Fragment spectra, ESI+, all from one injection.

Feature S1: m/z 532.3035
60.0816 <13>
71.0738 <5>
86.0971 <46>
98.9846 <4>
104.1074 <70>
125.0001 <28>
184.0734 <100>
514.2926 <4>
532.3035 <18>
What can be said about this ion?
A weak lead: PC 18:3, C26H46NO8P, [M+H]+. Confidence 0.51. CE 27.5.
Annotated peaks: 60.0816 = C3H10N+; 86.0971 = C5H12N+; 98.9846 = H4O4P+; 104.1074 = C5H14NO+; 125.0001 = C2H6O4P+; 184.0734 = C5H15NO4P+; 514.2926 = C26H45NO7P+; 532.3035 = C26H47NO8P+ (precursor)

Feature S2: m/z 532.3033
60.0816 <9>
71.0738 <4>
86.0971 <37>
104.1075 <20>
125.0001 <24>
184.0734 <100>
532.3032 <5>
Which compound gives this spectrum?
A weak lead: PC 18:3, C26H46NO8P, [M+H]+. Confidence 0.52. CE 27.5.
Annotated peaks: 60.0816 = C3H10N+; 86.0971 = C5H12N+; 104.1075 = C5H14NO+; 125.0001 = C2H6O4P+; 184.0734 = C5H15NO4P+; 532.3032 = C26H47NO8P+ (precursor)

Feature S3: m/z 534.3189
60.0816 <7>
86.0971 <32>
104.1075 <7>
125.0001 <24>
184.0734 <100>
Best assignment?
Likely the lipid PC 18:2 (C26H48NO8P, [M+H]+). Confidence 0.72. CE 27.5.
Annotated peaks: 60.0816 = C3H10N+; 86.0971 = C5H12N+; 104.1075 = C5H14NO+; 125.0001 = C2H6O4P+; 184.0734 = C5H15NO4P+

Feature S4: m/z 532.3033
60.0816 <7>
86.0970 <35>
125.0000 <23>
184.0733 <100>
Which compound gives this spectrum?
A weak lead: PC 18:3, C26H46NO8P, [M+H]+. Confidence 0.52. CE 27.5.
Annotated peaks: 60.0816 = C3H10N+; 86.0970 = C5H12N+; 125.0000 = C2H6O4P+; 184.0733 = C5H15NO4P+

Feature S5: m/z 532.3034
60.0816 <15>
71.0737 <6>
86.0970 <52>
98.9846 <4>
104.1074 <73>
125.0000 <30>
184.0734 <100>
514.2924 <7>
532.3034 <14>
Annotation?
A weak lead: PC 18:3, C26H46NO8P, [M+H]+. Confidence 0.51. CE 27.5.
Annotated peaks: 60.0816 = C3H10N+; 86.0970 = C5H12N+; 98.9846 = H4O4P+; 104.1074 = C5H14NO+; 125.0000 = C2H6O4P+; 184.0734 = C5H15NO4P+; 532.3034 = C26H47NO8P+ (precursor)

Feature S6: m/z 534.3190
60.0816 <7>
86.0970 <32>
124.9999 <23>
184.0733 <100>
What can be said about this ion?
Likely the lipid PC 18:2 (C26H48NO8P, [M+H]+). Confidence 0.72. CE 27.5.
Annotated peaks: 60.0816 = C3H10N+; 86.0970 = C5H12N+; 124.9999 = C2H6O4P+; 184.0733 = C5H15NO4P+

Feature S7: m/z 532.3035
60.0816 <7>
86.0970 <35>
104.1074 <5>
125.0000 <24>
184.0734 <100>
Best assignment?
A weak lead: PC 18:3, C26H46NO8P, [M+H]+. Confidence 0.52. CE 27.5.
Annotated peaks: 60.0816 = C3H10N+; 86.0970 = C5H12N+; 104.1074 = C5H14NO+; 125.0000 = C2H6O4P+; 184.0734 = C5H15NO4P+

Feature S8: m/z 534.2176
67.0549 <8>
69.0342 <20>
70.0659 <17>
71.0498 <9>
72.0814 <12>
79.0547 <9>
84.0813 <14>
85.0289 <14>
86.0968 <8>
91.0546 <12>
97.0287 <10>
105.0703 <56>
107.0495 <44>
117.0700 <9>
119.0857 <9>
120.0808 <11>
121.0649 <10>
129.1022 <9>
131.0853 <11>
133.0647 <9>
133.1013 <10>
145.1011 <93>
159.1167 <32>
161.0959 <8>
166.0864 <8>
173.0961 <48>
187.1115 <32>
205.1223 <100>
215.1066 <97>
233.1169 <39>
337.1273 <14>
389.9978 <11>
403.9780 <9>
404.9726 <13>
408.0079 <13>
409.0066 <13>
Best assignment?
Low-mass fragments fit 159.1167 C12H15+, 145.1011 C11H13+, 133.1013 C10H13+, 133.0647 C9H9O+, 129.1022 C6H13N2O+, 121.0649 C8H9O+, 120.0808 C8H10N+, 119.0857 C9H11+, 117.0700 C9H9+, 107.0495 C7H7O+, 105.0703 C8H9+, 97.0287 C5H5O2+, 91.0546 C7H7+, 86.0968 C5H12N+, 85.0289 C4H5O2+, 84.0813 C5H10N+, 79.0547 C6H7+, 72.0814 C4H10N+, 71.0498 C4H7O+, 69.0342 C4H5O+, 67.0549 C5H7+. CE 27.5.

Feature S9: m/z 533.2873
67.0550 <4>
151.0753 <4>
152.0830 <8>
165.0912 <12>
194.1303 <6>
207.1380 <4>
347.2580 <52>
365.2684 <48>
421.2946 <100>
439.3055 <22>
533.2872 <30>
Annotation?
Candidate ion formulas, none certain: C27H42N4O5P+ (score 0.33, explains 88%). CE 27.5.

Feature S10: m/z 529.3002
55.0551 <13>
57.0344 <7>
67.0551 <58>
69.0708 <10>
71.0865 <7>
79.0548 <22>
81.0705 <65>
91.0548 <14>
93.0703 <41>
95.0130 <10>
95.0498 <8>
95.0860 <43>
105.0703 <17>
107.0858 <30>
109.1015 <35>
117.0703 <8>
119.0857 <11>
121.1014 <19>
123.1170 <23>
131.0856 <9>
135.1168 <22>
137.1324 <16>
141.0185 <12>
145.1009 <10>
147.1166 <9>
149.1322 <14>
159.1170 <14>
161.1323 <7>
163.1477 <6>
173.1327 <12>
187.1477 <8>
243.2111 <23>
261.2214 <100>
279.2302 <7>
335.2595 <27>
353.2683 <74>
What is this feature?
Likely formula C27H44O10 ([M+H]+, ion C27H45O10+). Class: Fatty Acyls. Confidence 0.82. CE 27.5.
Possible structures for C27H44O10 [M+H]+ (probability): CCC=CCC=CCC=CCCCCCCCC(=O)OCC(O)COC1OC(C(=O)O)C(O)C(O)C1O (in silico), p=13%; none of these, p=87%
Annotated peaks: 55.0551 = C4H7+; 57.0344 = C3H5O+; 67.0551 = C5H7+; 69.0708 = C5H9+; 71.0865 = C5H11+; 79.0548 = C6H7+; 81.0705 = C6H9+; 91.0548 = C7H7+; 93.0703 = C7H9+; 95.0130 = C5H3O2+; 95.0498 = C6H7O+; 95.0860 = C7H11+; 105.0703 = C8H9+; 107.0858 = C8H11+; 109.1015 = C8H13+; 117.0703 = C9H9+; 119.0857 = C9H11+; 121.1014 = C9H13+; 123.1170 = C9H15+; 131.0856 = C10H11+; 135.1168 = C10H15+; 137.1324 = C10H17+; 141.0185 = C6H5O4+; 145.1009 = C11H13+; 147.1166 = C11H15+; 149.1322 = C11H17+; 159.1170 = C12H15+; 161.1323 = C12H17+; 163.1477 = C12H19+; 173.1327 = C13H17+; 187.1477 = C14H19+; 243.2111 = C18H27+; 261.2214 = C18H29O+; 335.2595 = C21H35O3+

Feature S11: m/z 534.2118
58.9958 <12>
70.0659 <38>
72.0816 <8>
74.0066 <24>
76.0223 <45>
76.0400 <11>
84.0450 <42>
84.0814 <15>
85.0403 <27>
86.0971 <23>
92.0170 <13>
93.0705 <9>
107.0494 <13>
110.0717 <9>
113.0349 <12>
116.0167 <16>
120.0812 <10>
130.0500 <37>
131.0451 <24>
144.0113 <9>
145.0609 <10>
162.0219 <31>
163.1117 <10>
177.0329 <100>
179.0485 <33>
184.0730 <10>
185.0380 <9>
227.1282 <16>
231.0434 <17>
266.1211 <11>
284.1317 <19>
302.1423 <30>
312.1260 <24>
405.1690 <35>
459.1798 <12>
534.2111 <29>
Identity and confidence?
Low-mass fragments fit 163.1117 C11H15O+, 145.0609 C5H9N2O3+, 130.0500 C5H8NO3+, 120.0812 C8H10N+, 113.0349 C4H5N2O2+, 110.0717 C5H8N3+, 107.0494 C7H7O+, 93.0705 C7H9+, 86.0971 C5H12N+, 85.0403 C3H5N2O+, 84.0814 C5H10N+, 84.0450 C4H6NO+, 76.0400 C2H6NO2+. Possible markers: 84.0450 (glutamate or glutamine fragment). Candidate ion formulas, none certain: C22H36N3O10S+ (score 0.10, explains 85%). CE 27.5.

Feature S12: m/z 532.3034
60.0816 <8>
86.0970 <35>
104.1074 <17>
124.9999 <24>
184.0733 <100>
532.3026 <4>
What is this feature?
A weak lead: PC 18:3, C26H46NO8P, [M+H]+. Confidence 0.52. CE 27.5.
Annotated peaks: 60.0816 = C3H10N+; 86.0970 = C5H12N+; 104.1074 = C5H14NO+; 124.9999 = C2H6O4P+; 184.0733 = C5H15NO4P+; 532.3026 = C26H47NO8P+ (precursor)

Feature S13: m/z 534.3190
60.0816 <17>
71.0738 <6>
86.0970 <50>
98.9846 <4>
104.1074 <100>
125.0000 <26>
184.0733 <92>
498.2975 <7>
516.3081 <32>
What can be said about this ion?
Likely the lipid PC 18:2 (C26H48NO8P, [M+H]+). Confidence 0.75. CE 27.5.
Annotated peaks: 60.0816 = C3H10N+; 86.0970 = C5H12N+; 98.9846 = H4O4P+; 104.1074 = C5H14NO+; 125.0000 = C2H6O4P+; 184.0733 = C5H15NO4P+

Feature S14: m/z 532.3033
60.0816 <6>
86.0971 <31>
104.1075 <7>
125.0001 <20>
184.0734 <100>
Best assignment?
A weak lead: PC 18:3, C26H46NO8P, [M+H]+. Confidence 0.52. CE 27.5.
Annotated peaks: 60.0816 = C3H10N+; 86.0971 = C5H12N+; 104.1075 = C5H14NO+; 125.0001 = C2H6O4P+; 184.0734 = C5H15NO4P+

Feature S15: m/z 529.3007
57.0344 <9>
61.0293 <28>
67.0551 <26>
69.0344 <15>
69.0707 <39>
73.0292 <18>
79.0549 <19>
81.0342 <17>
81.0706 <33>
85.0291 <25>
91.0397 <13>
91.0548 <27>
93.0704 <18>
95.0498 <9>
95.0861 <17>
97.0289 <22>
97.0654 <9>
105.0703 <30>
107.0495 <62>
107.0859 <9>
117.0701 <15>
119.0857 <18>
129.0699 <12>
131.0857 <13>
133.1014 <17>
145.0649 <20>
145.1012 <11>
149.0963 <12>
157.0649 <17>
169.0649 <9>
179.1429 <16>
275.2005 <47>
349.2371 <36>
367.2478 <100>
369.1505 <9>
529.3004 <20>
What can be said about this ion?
Best ion formula, uncertain: C27H45O10+. Confidence 0.82. CE 27.5.
Possible structures for C27H44O10 [M+H]+ (probability): CCC=CCC1C(=O)C=CC1CCCCCCCC(=O)OCC(O)COC1OC(CO)C(O)C(O)C1O, p=14%; CCC=CCC1C(=O)C=CC1CCCCCCCC(=O)OC(CO)COC1OC(CO)C(O)C(O)C1O (in silico), p=3%; none of these, p=83%
Annotated peaks: 57.0344 = C3H5O+; 61.0293 = C2H5O2+; 67.0551 = C5H7+; 69.0344 = C4H5O+; 69.0707 = C5H9+; 73.0292 = C3H5O2+; 79.0549 = C6H7+; 81.0342 = C5H5O+; 81.0706 = C6H9+; 85.0291 = C4H5O2+; 91.0397 = C3H7O3+; 91.0548 = C7H7+; 93.0704 = C7H9+; 95.0498 = C6H7O+; 95.0861 = C7H11+; 97.0289 = C5H5O2+; 97.0654 = C6H9O+; 105.0703 = C8H9+; 107.0495 = C7H7O+; 107.0859 = C8H11+; 117.0701 = C9H9+; 119.0857 = C9H11+; 129.0699 = C10H9+; 131.0857 = C10H11+; 133.1014 = C10H13+; 145.0649 = C10H9O+; 145.1012 = C11H13+; 149.0963 = C10H13O+; 157.0649 = C11H9O+; 169.0649 = C12H9O+; 179.1429 = C12H19O+; 275.2005 = C18H27O2+; 367.2478 = C21H35O5+; 529.3004 = C27H45O10+ (precursor)

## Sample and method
Species named by the depositors: Cucurbita moschata
Instrument: Q Exactive
Data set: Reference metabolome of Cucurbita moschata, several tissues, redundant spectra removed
